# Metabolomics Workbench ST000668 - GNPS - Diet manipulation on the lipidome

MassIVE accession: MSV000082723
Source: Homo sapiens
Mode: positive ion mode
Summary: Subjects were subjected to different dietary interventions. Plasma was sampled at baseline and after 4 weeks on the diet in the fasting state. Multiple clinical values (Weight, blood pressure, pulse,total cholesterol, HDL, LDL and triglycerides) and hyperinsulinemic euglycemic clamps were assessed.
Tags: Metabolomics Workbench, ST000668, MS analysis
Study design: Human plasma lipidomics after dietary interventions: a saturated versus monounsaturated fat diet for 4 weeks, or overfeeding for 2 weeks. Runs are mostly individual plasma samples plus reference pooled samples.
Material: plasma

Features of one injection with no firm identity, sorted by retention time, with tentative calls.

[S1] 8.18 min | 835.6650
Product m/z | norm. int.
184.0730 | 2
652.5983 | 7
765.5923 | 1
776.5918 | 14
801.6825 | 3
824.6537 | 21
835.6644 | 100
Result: Composition C47H93N2NaO6P+; not identified further.

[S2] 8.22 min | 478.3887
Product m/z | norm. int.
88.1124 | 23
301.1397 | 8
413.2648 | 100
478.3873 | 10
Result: Tentative composition C29H52NO4+. A better scan would help confirm this. Much of the strong signal is not assigned to this ion.

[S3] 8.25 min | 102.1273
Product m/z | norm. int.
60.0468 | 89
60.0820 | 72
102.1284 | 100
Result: Tentative composition C6H16N+.

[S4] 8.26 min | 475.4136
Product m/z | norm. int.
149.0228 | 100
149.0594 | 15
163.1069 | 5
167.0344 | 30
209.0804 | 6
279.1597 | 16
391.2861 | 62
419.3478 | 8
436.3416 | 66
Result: Likely formula C31H54O3 ([M+H]+, ion C31H55O3+). Much of the strong signal is not assigned to this ion.

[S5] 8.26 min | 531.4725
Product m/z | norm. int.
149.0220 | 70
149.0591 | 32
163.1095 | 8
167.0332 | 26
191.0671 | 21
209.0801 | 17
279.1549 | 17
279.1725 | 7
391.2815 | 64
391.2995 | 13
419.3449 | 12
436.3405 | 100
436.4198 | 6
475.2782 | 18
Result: Tentative composition C35H63O3+. A better scan would help confirm this. Much of the strong signal is not assigned to this ion.

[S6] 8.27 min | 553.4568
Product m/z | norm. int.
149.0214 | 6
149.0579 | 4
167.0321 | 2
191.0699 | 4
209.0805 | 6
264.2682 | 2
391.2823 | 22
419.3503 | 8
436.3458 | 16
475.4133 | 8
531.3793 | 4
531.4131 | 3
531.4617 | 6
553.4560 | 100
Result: Composition C35H62NaO3+; not identified further. Another ion of the same compound would help confirm this.

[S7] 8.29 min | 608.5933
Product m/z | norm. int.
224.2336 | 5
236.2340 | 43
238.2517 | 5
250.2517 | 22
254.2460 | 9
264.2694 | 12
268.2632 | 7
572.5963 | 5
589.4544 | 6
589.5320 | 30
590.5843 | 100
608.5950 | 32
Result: A weak lead: Cer 39:1;O2, C39H77NO3, [M+H]+. Estimated probability 0.59.
Fragment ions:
238.2517: C16H32N+
250.2517: C17H32N+
254.2460: C16H32NO+
264.2694: C18H34N+
268.2632: C17H34NO+
590.5843: C39H76NO2+ (H2O lost)
608.5950: C39H78NO3+ precursor

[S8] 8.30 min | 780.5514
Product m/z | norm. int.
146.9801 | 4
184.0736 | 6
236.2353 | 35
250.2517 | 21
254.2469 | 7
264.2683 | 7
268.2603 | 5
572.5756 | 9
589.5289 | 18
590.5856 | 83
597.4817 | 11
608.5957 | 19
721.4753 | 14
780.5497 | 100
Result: Tentative composition C42H80NNaO8P+. This spectrum alone may not be enough to confirm it. Estimated probability 0.71.
Fragment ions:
236.2353: C14H31NNa+
254.2469: C16H32NO+
264.2683: C18H34N+
608.5957: C39H78NO3+
721.4753: C39H71NaO8P+ (C3H9N lost)
780.5497: C42H80NNaO8P+ precursor

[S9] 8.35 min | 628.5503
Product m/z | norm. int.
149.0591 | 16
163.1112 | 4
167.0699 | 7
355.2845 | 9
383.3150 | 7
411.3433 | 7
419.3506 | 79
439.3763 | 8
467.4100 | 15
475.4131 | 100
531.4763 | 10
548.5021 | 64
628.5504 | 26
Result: Tentative composition C37H74NO6+. Much of the strong signal is not assigned to this ion.

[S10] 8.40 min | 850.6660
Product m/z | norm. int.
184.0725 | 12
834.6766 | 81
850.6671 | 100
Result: Tentative composition C50H93NO7P+.

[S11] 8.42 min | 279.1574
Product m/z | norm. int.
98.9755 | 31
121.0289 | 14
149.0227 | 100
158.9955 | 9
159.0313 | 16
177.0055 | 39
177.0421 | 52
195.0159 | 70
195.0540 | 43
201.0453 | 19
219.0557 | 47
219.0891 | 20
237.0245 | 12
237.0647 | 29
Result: Likely formula C16H22O4 ([M+H]+, ion C16H23O4+). Much of the strong signal is not assigned to this ion.

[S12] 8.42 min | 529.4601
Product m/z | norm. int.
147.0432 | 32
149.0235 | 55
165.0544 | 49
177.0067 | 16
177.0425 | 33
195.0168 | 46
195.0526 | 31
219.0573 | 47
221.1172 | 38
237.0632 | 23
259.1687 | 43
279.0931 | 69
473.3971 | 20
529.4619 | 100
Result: Composition C35H61O3+; not identified further. A better scan would help confirm this.

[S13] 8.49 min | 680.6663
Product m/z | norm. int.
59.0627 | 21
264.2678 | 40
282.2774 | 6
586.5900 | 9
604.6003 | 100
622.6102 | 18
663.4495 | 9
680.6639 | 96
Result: Reads as inorganic or metal-containing ion. A better scan would help confirm this. Estimated probability 0.78.

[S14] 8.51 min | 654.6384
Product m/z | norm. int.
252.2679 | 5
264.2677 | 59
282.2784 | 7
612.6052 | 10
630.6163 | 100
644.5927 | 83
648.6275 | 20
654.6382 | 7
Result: Reads as inorganic or metal-containing ion. A better scan would help confirm this. Estimated probability 0.78.

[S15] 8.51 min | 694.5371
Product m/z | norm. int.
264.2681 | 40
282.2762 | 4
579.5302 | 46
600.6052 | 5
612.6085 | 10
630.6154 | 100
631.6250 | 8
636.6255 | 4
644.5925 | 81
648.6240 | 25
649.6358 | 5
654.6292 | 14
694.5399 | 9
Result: Tentative composition C37H77NO8P+. Much of the strong signal is not assigned to this ion.

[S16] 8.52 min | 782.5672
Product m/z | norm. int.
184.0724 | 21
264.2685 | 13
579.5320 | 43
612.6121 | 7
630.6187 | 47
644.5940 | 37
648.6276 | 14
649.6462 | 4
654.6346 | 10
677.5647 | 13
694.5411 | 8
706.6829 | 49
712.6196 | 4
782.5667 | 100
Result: Tentative composition C44H81NO8P+. Class: Glycerophospholipids. Estimated probability 0.58.
Fragment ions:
184.0724: C5H15NO4P+
264.2685: C18H34N+
579.5320: C37H71O4+
630.6187: C42H80NO2+
677.5647: C42H78O4P+
782.5667: C44H81NO8P+ precursor

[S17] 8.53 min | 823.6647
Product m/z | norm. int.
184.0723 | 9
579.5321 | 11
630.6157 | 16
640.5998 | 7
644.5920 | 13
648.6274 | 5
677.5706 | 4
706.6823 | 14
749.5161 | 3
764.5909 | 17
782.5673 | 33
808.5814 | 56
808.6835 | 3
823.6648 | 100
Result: Tentative composition C46H93N2NaO6P+.

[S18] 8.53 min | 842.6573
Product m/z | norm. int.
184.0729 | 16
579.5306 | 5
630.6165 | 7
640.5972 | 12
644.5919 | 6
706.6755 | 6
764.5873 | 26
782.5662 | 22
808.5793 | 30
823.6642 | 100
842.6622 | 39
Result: Tentative composition C48H93NO8P+. Much of the strong signal is not assigned to this ion.

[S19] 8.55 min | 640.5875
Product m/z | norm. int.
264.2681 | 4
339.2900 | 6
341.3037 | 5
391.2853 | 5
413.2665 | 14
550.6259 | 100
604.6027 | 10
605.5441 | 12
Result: Composition C39H78NO5+; not identified further. Much of the strong signal is not assigned to this ion.

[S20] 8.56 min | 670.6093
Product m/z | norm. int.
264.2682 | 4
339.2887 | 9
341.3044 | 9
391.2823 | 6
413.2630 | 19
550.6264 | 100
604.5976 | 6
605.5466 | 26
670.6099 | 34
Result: Likely formula C42H81NO3 ([M+Na]+, ion C42H81NNaO3+). Class: Sphingolipids. A better scan would help confirm this. Estimated probability 0.84.
Fragment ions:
264.2682: C18H34N+
341.3044: C21H41O3+
550.6264: C38H80N+
604.5976: C38H79NNaO2+ (C4H2O lost)
670.6099: C42H81NNaO3+ precursor

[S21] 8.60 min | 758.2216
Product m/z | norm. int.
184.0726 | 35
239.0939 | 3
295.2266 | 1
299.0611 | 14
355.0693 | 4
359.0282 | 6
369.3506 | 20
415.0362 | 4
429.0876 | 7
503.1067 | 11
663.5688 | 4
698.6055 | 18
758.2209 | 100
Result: Reads as siloxane background ion. Estimated probability 0.95.

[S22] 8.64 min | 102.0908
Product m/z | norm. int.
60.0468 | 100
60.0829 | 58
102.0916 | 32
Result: Tentative composition C5H12NO+.

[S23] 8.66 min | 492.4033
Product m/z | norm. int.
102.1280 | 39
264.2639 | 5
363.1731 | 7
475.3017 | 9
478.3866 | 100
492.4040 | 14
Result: Composition C30H54NO4+; not identified further. A better scan would help confirm this. Estimated probability 0.93.
Fragment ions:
478.3866: C29H52NO4+ (CH2 lost)
492.4040: C30H54NO4+ precursor

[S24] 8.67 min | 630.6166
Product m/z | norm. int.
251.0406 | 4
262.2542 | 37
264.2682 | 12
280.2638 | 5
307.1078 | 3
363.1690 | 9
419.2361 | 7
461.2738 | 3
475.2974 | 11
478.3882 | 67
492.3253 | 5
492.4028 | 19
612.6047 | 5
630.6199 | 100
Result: Tentative composition C42H80NO2+.

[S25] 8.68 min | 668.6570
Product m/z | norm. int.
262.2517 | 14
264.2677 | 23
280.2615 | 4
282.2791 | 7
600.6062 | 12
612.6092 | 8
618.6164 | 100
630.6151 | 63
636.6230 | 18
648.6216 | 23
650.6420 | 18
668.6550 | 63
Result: Likely the lipid Cer 42:0;O3 (C42H85NO4, [M+H]+). Estimated probability 0.71.
Fragment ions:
262.2517: C18H32N+
264.2677: C18H34N+
280.2615: C18H34NO+
282.2791: C18H36NO+
600.6062: C41H78NO+ (CH8O3 lost)
618.6164: C41H80NO2+ (CH6O2 lost)
650.6420: C42H84NO3+ (H2O lost)
668.6550: C42H86NO4+ precursor

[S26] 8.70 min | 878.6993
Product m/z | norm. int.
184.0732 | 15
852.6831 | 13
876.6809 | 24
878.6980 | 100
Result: Tentative composition C52H97NO7P+. Class: Glycerophospholipids. Estimated probability 0.72.
Fragment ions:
184.0732: C5H15NO4P+
852.6831: C50H95NO7P+ (C2H2 lost)
878.6980: C52H97NO7P+ precursor

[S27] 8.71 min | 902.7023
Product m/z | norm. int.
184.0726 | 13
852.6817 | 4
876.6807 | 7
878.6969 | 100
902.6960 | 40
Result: Tentative composition C54H97NO7P+.

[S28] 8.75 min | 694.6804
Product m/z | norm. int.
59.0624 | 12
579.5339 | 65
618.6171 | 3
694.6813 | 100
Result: Reads as inorganic or metal-containing ion. Estimated probability 0.80.

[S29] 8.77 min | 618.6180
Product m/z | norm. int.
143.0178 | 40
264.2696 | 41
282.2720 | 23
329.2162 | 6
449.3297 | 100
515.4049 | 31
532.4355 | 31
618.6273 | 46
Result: Tentative composition C41H80NO2+. Much of the strong signal is not assigned to this ion.
